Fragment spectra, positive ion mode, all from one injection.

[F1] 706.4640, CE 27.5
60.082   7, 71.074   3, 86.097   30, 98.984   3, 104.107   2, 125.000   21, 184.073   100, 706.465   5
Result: Ion formula C36H69NO10P+; adduct and structure open. Likely class: Glycerophospholipids.

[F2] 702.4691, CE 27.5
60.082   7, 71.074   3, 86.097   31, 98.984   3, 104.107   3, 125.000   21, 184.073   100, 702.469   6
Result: Tentative composition C37H69NO9P+.

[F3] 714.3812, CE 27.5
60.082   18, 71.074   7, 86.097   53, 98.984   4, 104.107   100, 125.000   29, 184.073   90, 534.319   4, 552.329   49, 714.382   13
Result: Losses from the precursor: C6H10O5 to 552.329. Low-mass fragments fit 104.107 C5H14NO+, 86.097 C5H12N+. Commonly read as 104.107 (choline), though other structures fit. Formula candidates: C32H61NO14P+ (75% of fragment height); C37H57NNaO11+ (77% of fragment height). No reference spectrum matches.

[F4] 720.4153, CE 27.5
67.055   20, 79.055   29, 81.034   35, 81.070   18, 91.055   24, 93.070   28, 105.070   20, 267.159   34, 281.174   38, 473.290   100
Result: Tentative composition C35H62NO14+.

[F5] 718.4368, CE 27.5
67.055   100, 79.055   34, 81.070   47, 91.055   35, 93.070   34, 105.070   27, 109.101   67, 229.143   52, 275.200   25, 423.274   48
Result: Likely formula C36H60O13 ([M+NH4]+, ion C36H64NO13+).

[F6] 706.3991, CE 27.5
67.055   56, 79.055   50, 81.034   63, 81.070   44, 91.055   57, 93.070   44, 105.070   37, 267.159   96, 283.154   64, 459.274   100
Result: Likely formula C34H56O14 ([M+NH4]+, ion C34H60NO14+).

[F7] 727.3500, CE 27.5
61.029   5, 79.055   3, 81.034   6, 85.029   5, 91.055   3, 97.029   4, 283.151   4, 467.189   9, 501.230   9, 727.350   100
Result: Low-mass fragments fit 97.029 C5H5O2+, 91.055 C7H7+, 85.029 C4H5O2+. Commonly read as 91.055 (benzyl or tropylium), though other structures fit. No formula scored well. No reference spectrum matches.

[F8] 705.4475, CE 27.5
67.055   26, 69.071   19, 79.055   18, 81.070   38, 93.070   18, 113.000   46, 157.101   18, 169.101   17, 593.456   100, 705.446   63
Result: Low-mass fragments fit 157.101 C12H13+, 93.070 C7H9+, 81.070 C6H9+. No formula scored well. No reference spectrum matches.

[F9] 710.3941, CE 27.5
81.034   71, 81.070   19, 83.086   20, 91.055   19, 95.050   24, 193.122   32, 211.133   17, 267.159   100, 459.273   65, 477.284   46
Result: Low-mass fragments fit 95.050 C6H7O+, 83.086 C6H11+, 81.034 C5H5O+. No formula scored well. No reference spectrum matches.

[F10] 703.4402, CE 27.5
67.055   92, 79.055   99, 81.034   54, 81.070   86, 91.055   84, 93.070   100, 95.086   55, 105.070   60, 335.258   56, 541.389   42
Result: Losses from the precursor: C6H10O5 to 541.389. Low-mass fragments fit 105.070 C8H9+, 93.070 C7H9+, 91.055 C7H7+. Commonly read as 91.055 (benzyl or tropylium), though other structures fit. No formula scored well. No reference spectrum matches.

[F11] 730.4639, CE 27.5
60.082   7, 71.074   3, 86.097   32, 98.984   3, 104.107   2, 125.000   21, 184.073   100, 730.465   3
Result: Likely the lipid PC 30:4;O2 (C38H69NO10P, [M]+).

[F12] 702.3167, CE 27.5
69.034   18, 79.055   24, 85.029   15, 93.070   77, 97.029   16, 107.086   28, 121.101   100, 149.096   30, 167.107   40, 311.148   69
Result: Low-mass fragments fit 149.096 C10H13O+, 121.101 C9H13+, 93.070 C7H9+. Formula candidates: C42H44N3O7+ (95% of fragment height). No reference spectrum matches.

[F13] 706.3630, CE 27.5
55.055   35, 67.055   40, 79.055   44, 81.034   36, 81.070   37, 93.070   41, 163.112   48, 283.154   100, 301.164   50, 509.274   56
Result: Tentatively the lipid MGDG 24:5;O5 (C33H52O15, [M+NH4]+).

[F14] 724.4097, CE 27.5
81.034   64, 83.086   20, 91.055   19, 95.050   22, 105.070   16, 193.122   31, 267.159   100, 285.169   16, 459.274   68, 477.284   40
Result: Low-mass fragments fit 95.050 C6H7O+, 83.086 C6H11+, 81.034 C5H5O+. Formula candidates: C38H64NO8P2+ (96% of fragment height). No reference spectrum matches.

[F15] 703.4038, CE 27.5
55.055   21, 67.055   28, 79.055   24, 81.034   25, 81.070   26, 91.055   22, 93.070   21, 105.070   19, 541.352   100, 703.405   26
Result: Losses from the precursor: C6H10O5 to 541.352. Low-mass fragments fit 93.070 C7H9+, 91.055 C7H7+, 81.034 C5H5O+. Commonly read as 91.055 (benzyl or tropylium), though other structures fit. Formula candidates: C39H59O11+ (73% of fragment height). If right, neutral C39H58O11, [M+H]+. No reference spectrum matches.

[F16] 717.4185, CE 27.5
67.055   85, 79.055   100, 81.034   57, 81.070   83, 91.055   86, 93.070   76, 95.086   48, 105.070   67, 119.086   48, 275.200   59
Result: Low-mass fragments fit 93.070 C7H9+, 91.055 C7H7+, 81.070 C6H9+. Commonly read as 91.055 (benzyl or tropylium), though other structures fit. No formula scored well. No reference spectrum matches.

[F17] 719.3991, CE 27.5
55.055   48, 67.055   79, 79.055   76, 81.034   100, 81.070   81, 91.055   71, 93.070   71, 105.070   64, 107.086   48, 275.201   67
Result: Low-mass fragments fit 105.070 C8H9+, 93.070 C7H9+, 91.055 C7H7+. Commonly read as 91.055 (benzyl or tropylium), though other structures fit. No formula scored well. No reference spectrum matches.

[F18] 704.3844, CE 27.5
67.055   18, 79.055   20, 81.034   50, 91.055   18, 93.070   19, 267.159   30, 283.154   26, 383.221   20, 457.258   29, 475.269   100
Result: Likely formula C34H54O14 ([M+NH4]+, ion C34H58NO14+).

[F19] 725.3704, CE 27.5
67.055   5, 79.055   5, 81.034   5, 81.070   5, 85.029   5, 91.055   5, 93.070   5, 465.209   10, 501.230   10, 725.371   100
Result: Low-mass fragments fit 93.070 C7H9+, 91.055 C7H7+, 81.070 C6H9+. Commonly read as 91.055 (benzyl or tropylium), though other structures fit. No formula scored well. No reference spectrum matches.

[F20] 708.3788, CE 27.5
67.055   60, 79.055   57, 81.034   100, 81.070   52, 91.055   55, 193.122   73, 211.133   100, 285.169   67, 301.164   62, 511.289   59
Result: Likely formula C33H54O15 ([M+NH4]+, ion C33H58NO15+).

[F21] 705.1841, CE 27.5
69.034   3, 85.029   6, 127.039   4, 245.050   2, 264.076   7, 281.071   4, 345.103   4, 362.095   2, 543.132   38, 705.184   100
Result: Losses from the precursor: C6H10O5 to 543.132. Tentative composition C27H38NaO20+.

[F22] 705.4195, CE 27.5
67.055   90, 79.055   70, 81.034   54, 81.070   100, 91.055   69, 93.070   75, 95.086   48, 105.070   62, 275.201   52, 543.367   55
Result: Losses from the precursor: C6H10O5 to 543.367. Low-mass fragments fit 105.070 C8H9+, 93.070 C7H9+, 91.055 C7H7+. Commonly read as 91.055 (benzyl or tropylium), though other structures fit. No formula scored well. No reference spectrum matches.

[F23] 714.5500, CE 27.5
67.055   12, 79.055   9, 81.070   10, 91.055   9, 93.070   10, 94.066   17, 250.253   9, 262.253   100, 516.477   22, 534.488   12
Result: Losses from the precursor: C6H12O6 to 534.488. Tentatively the lipid HexCer 34:2;O3 (C40H75NO9, [M+H]+).

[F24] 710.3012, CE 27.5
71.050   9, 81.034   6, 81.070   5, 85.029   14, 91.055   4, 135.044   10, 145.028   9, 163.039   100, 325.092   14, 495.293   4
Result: Likely formula C34H44O15 ([M+NH4]+, ion C34H48NO15+).

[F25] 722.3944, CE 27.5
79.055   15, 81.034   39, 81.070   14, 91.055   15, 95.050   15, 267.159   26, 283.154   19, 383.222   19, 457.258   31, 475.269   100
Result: Tentative composition C34H60NO15+.

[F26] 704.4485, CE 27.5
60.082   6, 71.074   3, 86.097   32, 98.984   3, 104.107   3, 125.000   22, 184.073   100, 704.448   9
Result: Tentatively the lipid PC 28:3;O2 (C36H66NO10P, [M+H]+).

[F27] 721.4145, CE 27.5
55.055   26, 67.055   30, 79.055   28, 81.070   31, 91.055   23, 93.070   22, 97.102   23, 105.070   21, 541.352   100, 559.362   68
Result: Losses from the precursor: C6H10O5 to 559.362, C6H12O6 to 541.352. Tentative composition C39H61O12+.

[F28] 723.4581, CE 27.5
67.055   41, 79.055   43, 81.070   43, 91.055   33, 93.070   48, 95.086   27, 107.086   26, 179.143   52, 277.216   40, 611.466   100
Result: Low-mass fragments fit 93.070 C7H9+, 81.070 C6H9+, 79.055 C6H7+. Formula candidates: C40H68O9P+ (79% of fragment height). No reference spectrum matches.

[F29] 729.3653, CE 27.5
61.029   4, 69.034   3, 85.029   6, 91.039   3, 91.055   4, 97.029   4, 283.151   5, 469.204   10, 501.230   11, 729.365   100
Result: Low-mass fragments fit 97.029 C5H5O2+, 91.055 C7H7+, 85.029 C4H5O2+. Commonly read as 91.055 (benzyl or tropylium), though other structures fit. Formula candidates: C34H58NaO15+ (78% of fragment height). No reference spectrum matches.

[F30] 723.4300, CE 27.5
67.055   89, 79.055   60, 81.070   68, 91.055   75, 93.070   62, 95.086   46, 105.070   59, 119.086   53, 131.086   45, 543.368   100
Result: Losses from the precursor: C6H12O6 to 543.368. Low-mass fragments fit 93.070 C7H9+, 91.055 C7H7+, 81.070 C6H9+. Commonly read as 91.055 (benzyl or tropylium), though other structures fit. No formula scored well. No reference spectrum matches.

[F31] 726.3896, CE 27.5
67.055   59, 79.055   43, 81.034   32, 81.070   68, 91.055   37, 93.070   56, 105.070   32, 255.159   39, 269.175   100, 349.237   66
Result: Low-mass fragments fit 105.070 C8H9+, 93.070 C7H9+, 91.055 C7H7+. Commonly read as 91.055 (benzyl or tropylium), though other structures fit. No formula scored well. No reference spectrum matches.

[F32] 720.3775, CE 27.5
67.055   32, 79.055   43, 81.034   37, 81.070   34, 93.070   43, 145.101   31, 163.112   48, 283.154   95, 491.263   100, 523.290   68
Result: Low-mass fragments fit 163.112 C11H15O+, 93.070 C7H9+, 79.055 C6H7+. No formula scored well. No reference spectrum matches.

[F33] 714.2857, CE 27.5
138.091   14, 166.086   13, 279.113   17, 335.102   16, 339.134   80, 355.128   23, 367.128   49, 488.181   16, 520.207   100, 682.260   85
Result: Losses from the precursor: CH4O to 682.260. Likely formula C35H43N3O13 ([M+H]+, ion C35H44N3O13+).

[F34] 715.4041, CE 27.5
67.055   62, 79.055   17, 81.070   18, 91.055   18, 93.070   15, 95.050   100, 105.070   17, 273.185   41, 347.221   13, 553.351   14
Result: Losses from the precursor: C6H10O5 to 553.351. Low-mass fragments fit 105.070 C8H9+, 95.050 C6H7O+, 91.055 C7H7+. Commonly read as 91.055 (benzyl or tropylium), though other structures fit. No formula scored well. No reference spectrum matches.

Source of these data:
Organism listed for the study: Catalpa ovata
MS platform: Q Exactive
Title: Reference metabolome of Catalpa ovata, several tissues, redundant spectra removed
